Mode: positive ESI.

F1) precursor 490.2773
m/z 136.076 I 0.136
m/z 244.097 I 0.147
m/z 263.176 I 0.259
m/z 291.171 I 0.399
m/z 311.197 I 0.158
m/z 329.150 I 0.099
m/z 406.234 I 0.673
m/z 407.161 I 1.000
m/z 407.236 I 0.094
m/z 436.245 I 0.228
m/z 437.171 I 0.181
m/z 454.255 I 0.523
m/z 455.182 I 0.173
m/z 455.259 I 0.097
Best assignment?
Best ion formula, uncertain: C22H40N3O9+. A better scan would help confirm this. Eluted at 1.9 min.
Peaks:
  454.255 = C22H36N3O7+ loss of 2 H2O
  436.245 = C22H34N3O6+ loss of 3 H2O
  406.234 = C21H32N3O5+ loss of CH8O4
  311.197 = C16H27N2O4+
  263.176 = C15H23N2O2+
  244.097 = C14H14NO3+
  136.076 = C8H10NO+

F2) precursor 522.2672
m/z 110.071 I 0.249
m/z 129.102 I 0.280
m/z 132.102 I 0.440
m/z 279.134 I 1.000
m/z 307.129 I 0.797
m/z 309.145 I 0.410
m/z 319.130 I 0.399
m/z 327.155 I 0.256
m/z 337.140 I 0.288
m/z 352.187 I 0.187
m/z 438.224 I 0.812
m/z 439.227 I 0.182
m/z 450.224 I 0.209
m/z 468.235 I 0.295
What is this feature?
Best ion formula, uncertain: C23H36N7O7+. This ion alone may not settle the call. Eluted at 1.9 min.
Peaks:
  468.235 = C23H30N7O4+ loss of 3 H2O
  352.187 = C17H26N3O5+
  337.140 = C16H21N2O6+
  319.130 = C16H19N2O5+
  309.145 = C15H21N2O5+
  307.129 = C15H19N2O5+
  132.102 = C6H14NO2+
  110.071 = C5H8N3+

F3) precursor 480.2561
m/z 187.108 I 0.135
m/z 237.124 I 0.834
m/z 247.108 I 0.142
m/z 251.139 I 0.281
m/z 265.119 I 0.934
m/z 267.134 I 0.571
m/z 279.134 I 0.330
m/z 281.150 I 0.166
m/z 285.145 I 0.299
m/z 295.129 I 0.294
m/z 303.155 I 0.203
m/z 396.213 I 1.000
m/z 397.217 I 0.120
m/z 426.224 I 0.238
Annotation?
Neutral losses: 3 H2O to 426.224. Eluted at 1.9 min.

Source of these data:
Source: Rhizobacter sp. OV335
Instrument: Q Exactive
Sample: strain: Rhizobacter sp. OV335; material: culture supernatant; extract: methanol-water (1:1); medium: R2A; method: C18 reverse phase, positive mode, Q Exactive
Title: Populus trees 153 microbial isolates
Repository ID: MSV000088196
